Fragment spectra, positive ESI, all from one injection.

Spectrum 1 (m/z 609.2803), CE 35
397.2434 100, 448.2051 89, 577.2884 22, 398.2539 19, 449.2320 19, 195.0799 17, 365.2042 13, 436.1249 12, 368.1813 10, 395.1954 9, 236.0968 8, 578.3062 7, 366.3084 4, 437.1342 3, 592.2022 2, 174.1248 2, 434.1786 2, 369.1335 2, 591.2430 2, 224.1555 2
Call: Tentative composition C33H41N2O9+. This scan alone may not settle the call. Elutes at 42.6 min.
Peak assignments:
  195.0799: C14H11O+
  395.1954: C23H27N2O4+

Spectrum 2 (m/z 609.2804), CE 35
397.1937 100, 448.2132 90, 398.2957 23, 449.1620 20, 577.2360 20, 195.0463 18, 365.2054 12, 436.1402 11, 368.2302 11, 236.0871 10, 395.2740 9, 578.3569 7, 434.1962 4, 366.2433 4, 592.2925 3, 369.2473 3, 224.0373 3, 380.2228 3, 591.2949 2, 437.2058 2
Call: Likely Reserpine, COC(=O)C1C2CC3c4[nH]c5cc(OC)ccc5c4CCN3CC2CC(OC(=O)c2cc(OC)c(OC)c(OC)c2)C1OC or a close isomer (C33H40N2O9, [M+H]+). This scan alone may not settle the call. Elutes at 42.4 min.
Structure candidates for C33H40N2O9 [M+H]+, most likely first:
  Reserpine, COC(=O)C1C2CC3c4[nH]c5cc(OC)ccc5c4CCN3CC2CC(OC(=O)c2cc(OC)c(OC)c(OC)c2)C1OC: 40%
  Methoserpidine, COC(=O)C1C2CC3c4[nH]c5ccc(OC)cc5c4CCN3CC2CC(OC(=O)c2cc(OC)c(OC)c(OC)c2)C1OC: 14%
  COC(=O)C1=C(OC)C(OC(=O)c2cc(OC)c(OC)c(OC)c2)CC2CN3CCC4c5ccc(OC)cc5NC4C3CC12: 3%
  something else: 43%
Peak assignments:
  365.2054: C19H29N2O5+
  366.2433: C24H32NO2+
  395.2740: C30H35+
  434.1962: C26H28NO5+
  436.1402: C24H22NO7+
  448.2132: C27H30NO5+
  449.1620: C26H25O7+

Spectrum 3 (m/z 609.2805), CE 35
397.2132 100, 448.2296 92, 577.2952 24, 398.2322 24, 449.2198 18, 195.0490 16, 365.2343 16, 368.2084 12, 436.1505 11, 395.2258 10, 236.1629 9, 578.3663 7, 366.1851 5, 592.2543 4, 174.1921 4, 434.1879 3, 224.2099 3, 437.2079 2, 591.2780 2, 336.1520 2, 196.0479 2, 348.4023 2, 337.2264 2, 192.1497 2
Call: [M+H]+ of C33H40N2O9; best candidate, uncertain: Reserpine, COC(=O)C1C2CC3c4[nH]c5cc(OC)ccc5c4CCN3CC2CC(OC(=O)c2cc(OC)c(OC)c(OC)c2)C1OC. Class: Corynanthean-type alkaloids. Elutes at 42.4 min.
Structure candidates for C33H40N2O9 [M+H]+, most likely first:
  Reserpine, COC(=O)C1C2CC3c4[nH]c5cc(OC)ccc5c4CCN3CC2CC(OC(=O)c2cc(OC)c(OC)c(OC)c2)C1OC: 56%
  Methoserpidine, COC(=O)C1C2CC3c4[nH]c5ccc(OC)cc5c4CCN3CC2CC(OC(=O)c2cc(OC)c(OC)c(OC)c2)C1OC: 7%
  something else: 37%
Peak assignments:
  195.0490: C6H11O7+
  236.1629: C14H22NO2+
  365.2343: C21H33O5+
  366.1851: C26H24NO+
  368.2084: C19H30NO6+
  398.2322: C24H32NO4+

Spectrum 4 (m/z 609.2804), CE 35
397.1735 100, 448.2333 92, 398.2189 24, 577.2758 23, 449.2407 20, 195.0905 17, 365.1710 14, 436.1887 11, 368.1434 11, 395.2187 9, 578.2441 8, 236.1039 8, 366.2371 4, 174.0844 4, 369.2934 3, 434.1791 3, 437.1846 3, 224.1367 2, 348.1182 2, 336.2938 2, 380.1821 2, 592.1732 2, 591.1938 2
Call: [M+H]+ of C33H40N2O9; best candidate, uncertain: Reserpine, COC(=O)C1C2CC3c4[nH]c5cc(OC)ccc5c4CCN3CC2CC(OC(=O)c2cc(OC)c(OC)c(OC)c2)C1OC. This scan alone may not settle the call. Elutes at 42.6 min.
Structure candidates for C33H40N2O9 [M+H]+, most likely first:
  Reserpine, COC(=O)C1C2CC3c4[nH]c5cc(OC)ccc5c4CCN3CC2CC(OC(=O)c2cc(OC)c(OC)c(OC)c2)C1OC: 51%
  Methoserpidine, COC(=O)C1C2CC3c4[nH]c5ccc(OC)cc5c4CCN3CC2CC(OC(=O)c2cc(OC)c(OC)c(OC)c2)C1OC: 12%
  something else: 37%
Peak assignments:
  195.0905: C13H11N2+
  365.1710: C18H25N2O6+
  397.1735: C22H25N2O5+
  398.2189: C20H32NO7+
  448.2333: C24H34NO7+
  578.2441: C32H36NO9+ loss of CH5N

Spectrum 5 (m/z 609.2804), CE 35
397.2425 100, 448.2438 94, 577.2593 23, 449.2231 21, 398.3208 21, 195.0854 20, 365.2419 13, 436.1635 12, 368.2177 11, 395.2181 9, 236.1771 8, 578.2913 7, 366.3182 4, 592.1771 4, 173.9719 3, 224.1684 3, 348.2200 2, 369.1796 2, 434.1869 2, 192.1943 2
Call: Tentative composition C33H41N2O9+. This scan alone may not settle the call. Elutes at 42.5 min.
Peak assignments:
  195.0854: C7H15O6+
  365.2419: C20H33N2O4+
  449.2231: C30H29N2O2+
  577.2593: C32H37N2O8+ loss of CH4O

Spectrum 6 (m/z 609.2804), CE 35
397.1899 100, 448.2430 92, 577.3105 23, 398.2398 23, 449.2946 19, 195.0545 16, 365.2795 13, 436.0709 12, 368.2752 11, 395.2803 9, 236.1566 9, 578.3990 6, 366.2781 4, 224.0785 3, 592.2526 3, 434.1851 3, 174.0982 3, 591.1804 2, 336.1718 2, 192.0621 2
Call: Tentative composition C33H41N2O9+. This scan alone may not settle the call. Elutes at 42.6 min.

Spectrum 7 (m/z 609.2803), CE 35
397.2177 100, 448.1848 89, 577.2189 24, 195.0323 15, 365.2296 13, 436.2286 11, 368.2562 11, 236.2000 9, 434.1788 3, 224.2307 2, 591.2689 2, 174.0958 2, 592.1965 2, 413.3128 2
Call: Tentative composition C33H41N2O9+. Elutes at 42.7 min.

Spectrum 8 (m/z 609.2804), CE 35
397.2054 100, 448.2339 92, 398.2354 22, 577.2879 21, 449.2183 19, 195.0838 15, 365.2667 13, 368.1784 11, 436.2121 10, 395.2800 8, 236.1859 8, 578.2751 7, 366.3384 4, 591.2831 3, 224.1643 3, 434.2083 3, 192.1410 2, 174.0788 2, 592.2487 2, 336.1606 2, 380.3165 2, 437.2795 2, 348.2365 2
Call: Tentative composition C33H41N2O9+. Elutes at 42.5 min.
Structure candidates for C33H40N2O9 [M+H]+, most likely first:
  Methoserpidine, COC(=O)C1C2CC3c4[nH]c5ccc(OC)cc5c4CCN3CC2CC(OC(=O)c2cc(OC)c(OC)c(OC)c2)C1OC: 31%
  Reserpine, COC(=O)C1C2CC3c4[nH]c5cc(OC)ccc5c4CCN3CC2CC(OC(=O)c2cc(OC)c(OC)c(OC)c2)C1OC: 15%
  something else: 54%
Peak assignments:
  236.1859: C11H26NO4+
  436.2121: C26H30NO5+
  448.2339: C24H34NO7+

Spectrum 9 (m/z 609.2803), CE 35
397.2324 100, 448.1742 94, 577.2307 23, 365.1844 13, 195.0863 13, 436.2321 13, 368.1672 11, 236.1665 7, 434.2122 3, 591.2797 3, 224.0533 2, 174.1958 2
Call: [M+H]+ of C33H40N2O9; best candidate, uncertain: Reserpine, COC(=O)C1C2CC3c4[nH]c5cc(OC)ccc5c4CCN3CC2CC(OC(=O)c2cc(OC)c(OC)c(OC)c2)C1OC. This scan alone may not settle the call. Elutes at 42.7 min.
Structure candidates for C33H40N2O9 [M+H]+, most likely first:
  Reserpine, COC(=O)C1C2CC3c4[nH]c5cc(OC)ccc5c4CCN3CC2CC(OC(=O)c2cc(OC)c(OC)c(OC)c2)C1OC: 51%
  Methoserpidine, COC(=O)C1C2CC3c4[nH]c5ccc(OC)cc5c4CCN3CC2CC(OC(=O)c2cc(OC)c(OC)c(OC)c2)C1OC: 8%
  something else: 41%
Peak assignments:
  195.0863: C7H15O6+
  236.1665: C14H22NO2+
  365.1844: C22H25N2O3+
  397.2324: C20H33N2O6+
  436.2321: C23H34NO7+
  448.1742: C26H26NO6+

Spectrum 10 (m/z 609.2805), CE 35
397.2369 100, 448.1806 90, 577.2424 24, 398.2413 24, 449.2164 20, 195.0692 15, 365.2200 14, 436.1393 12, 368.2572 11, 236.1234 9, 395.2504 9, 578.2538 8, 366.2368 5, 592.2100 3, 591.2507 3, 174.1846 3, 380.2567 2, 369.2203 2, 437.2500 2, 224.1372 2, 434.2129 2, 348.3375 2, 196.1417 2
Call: [M+H]+ of C33H40N2O9; best candidate, uncertain: Reserpine, COC(=O)C1C2CC3c4[nH]c5cc(OC)ccc5c4CCN3CC2CC(OC(=O)c2cc(OC)c(OC)c(OC)c2)C1OC. This scan alone may not settle the call. Elutes at 42.7 min.
Structure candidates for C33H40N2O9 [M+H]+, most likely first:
  Reserpine, COC(=O)C1C2CC3c4[nH]c5cc(OC)ccc5c4CCN3CC2CC(OC(=O)c2cc(OC)c(OC)c(OC)c2)C1OC: 51%
  Methoserpidine, COC(=O)C1C2CC3c4[nH]c5ccc(OC)cc5c4CCN3CC2CC(OC(=O)c2cc(OC)c(OC)c(OC)c2)C1OC: 8%
  something else: 41%
Peak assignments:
  368.2572: C24H34NO2+
  436.1393: C24H22NO7+
  449.2164: C24H33O8+

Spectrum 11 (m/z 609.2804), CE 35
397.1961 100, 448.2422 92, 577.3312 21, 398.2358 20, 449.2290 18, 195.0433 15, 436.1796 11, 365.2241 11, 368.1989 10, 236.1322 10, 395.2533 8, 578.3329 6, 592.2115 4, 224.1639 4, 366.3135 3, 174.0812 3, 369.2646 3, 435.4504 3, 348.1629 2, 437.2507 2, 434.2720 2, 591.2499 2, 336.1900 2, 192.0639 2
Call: Likely Reserpine, COC(=O)C1C2CC3c4[nH]c5cc(OC)ccc5c4CCN3CC2CC(OC(=O)c2cc(OC)c(OC)c(OC)c2)C1OC or a close isomer (C33H40N2O9, [M+H]+). This scan alone may not settle the call. Elutes at 42.5 min.
Structure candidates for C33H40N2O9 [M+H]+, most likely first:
  Reserpine, COC(=O)C1C2CC3c4[nH]c5cc(OC)ccc5c4CCN3CC2CC(OC(=O)c2cc(OC)c(OC)c(OC)c2)C1OC: 40%
  Methoserpidine, COC(=O)C1C2CC3c4[nH]c5ccc(OC)cc5c4CCN3CC2CC(OC(=O)c2cc(OC)c(OC)c(OC)c2)C1OC: 16%
  something else: 44%
Peak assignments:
  195.0433: C13H7O2+
  368.1989: C26H26NO+
  395.2533: C21H35N2O5+
  436.1796: C25H26NO6+

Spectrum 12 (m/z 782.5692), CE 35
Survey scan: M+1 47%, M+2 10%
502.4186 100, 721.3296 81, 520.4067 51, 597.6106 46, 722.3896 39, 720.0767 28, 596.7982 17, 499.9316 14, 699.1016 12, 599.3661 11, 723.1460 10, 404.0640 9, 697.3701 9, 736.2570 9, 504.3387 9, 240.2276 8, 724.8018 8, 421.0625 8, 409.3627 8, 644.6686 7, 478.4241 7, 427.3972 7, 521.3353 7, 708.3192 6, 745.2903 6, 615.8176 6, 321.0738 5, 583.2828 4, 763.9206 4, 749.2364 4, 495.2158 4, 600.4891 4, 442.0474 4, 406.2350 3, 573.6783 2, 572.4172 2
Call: Tentative composition C44H81NO8P+. Elutes at 42.5 min.

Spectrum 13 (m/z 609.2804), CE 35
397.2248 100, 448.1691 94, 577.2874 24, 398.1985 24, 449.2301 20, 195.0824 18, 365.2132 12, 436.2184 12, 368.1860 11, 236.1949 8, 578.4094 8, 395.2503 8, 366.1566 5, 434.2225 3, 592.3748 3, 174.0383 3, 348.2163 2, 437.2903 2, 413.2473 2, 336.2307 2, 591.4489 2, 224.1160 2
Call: Tentatively Reserpine, COC(=O)C1C2CC3c4[nH]c5cc(OC)ccc5c4CCN3CC2CC(OC(=O)c2cc(OC)c(OC)c(OC)c2)C1OC or a related isomer (C33H40N2O9, [M+H]+). This scan alone may not settle the call. Elutes at 42.6 min.
Structure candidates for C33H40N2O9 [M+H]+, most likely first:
  Reserpine, COC(=O)C1C2CC3c4[nH]c5cc(OC)ccc5c4CCN3CC2CC(OC(=O)c2cc(OC)c(OC)c(OC)c2)C1OC: 35%
  Methoserpidine, COC(=O)C1C2CC3c4[nH]c5ccc(OC)cc5c4CCN3CC2CC(OC(=O)c2cc(OC)c(OC)c(OC)c2)C1OC: 8%
  something else: 57%
Peak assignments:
  195.0824: C14H11O+
  365.2132: C24H29O3+
  366.1566: C18H24NO7+
  368.1860: C22H26NO4+

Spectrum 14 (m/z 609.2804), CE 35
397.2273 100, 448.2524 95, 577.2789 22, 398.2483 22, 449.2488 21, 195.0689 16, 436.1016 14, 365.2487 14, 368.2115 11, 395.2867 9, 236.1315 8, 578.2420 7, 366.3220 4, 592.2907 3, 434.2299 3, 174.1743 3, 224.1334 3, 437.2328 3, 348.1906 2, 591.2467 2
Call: [M+H]+ of C33H40N2O9; best candidate, uncertain: Reserpine, COC(=O)C1C2CC3c4[nH]c5cc(OC)ccc5c4CCN3CC2CC(OC(=O)c2cc(OC)c(OC)c(OC)c2)C1OC. This scan alone may not settle the call. Elutes at 42.4 min.
Structure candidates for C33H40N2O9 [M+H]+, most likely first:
  Reserpine, COC(=O)C1C2CC3c4[nH]c5cc(OC)ccc5c4CCN3CC2CC(OC(=O)c2cc(OC)c(OC)c(OC)c2)C1OC: 50%
  Methoserpidine, COC(=O)C1C2CC3c4[nH]c5ccc(OC)cc5c4CCN3CC2CC(OC(=O)c2cc(OC)c(OC)c(OC)c2)C1OC: 18%
  something else: 32%
Peak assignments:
  365.2487: C25H33O2+
  397.2273: C27H29N2O+
  398.2483: C28H32NO+
  436.1016: C23H18NO8+
  578.2420: C32H36NO9+ loss of CH5N

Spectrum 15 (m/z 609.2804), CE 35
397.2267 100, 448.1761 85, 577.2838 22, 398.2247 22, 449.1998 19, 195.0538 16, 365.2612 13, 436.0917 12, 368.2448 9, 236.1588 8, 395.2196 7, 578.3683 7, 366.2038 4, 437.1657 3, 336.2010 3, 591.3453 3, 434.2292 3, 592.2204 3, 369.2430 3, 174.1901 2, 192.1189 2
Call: [M+H]+ of C33H40N2O9; best candidate, uncertain: Reserpine, COC(=O)C1C2CC3c4[nH]c5cc(OC)ccc5c4CCN3CC2CC(OC(=O)c2cc(OC)c(OC)c(OC)c2)C1OC. This scan alone may not settle the call. Elutes at 42.4 min.
Structure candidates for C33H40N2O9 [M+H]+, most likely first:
  Reserpine, COC(=O)C1C2CC3c4[nH]c5cc(OC)ccc5c4CCN3CC2CC(OC(=O)c2cc(OC)c(OC)c(OC)c2)C1OC: 51%
  Methoserpidine, COC(=O)C1C2CC3c4[nH]c5ccc(OC)cc5c4CCN3CC2CC(OC(=O)c2cc(OC)c(OC)c(OC)c2)C1OC: 18%
  something else: 31%
Peak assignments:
  195.0538: C12H7N2O+
  368.2448: C20H34NO5+
  397.2267: C27H29N2O+
  448.1761: C26H26NO6+

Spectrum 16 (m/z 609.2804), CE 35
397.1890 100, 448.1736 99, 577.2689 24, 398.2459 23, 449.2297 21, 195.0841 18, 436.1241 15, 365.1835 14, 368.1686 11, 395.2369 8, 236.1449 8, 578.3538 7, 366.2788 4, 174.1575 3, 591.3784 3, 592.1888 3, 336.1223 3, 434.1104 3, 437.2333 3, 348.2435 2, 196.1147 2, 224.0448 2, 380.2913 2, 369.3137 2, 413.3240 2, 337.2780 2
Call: Tentatively Reserpine, COC(=O)C1C2CC3c4[nH]c5cc(OC)ccc5c4CCN3CC2CC(OC(=O)c2cc(OC)c(OC)c(OC)c2)C1OC or a related isomer (C33H40N2O9, [M+H]+). This scan alone may not settle the call. Elutes at 42.5 min.
Structure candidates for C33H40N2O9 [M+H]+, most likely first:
  Reserpine, COC(=O)C1C2CC3c4[nH]c5cc(OC)ccc5c4CCN3CC2CC(OC(=O)c2cc(OC)c(OC)c(OC)c2)C1OC: 35%
  Methoserpidine, COC(=O)C1C2CC3c4[nH]c5ccc(OC)cc5c4CCN3CC2CC(OC(=O)c2cc(OC)c(OC)c(OC)c2)C1OC: 8%
  something else: 57%
Peak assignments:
  236.1449: C17H18N+
  366.2788: C25H36NO+
  368.1686: C18H26NO7+
  398.2459: C28H32NO+
  448.1736: C26H26NO6+

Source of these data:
Species named by the depositors: Cucurbita maxima
Instrument: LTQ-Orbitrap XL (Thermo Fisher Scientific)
Sample metadata: treatment: raw; isolate: KDRI2022_SE67_CM0001; organism: Cucurbita maxima
Data set: LC-MS analysis of boiled squash
Repository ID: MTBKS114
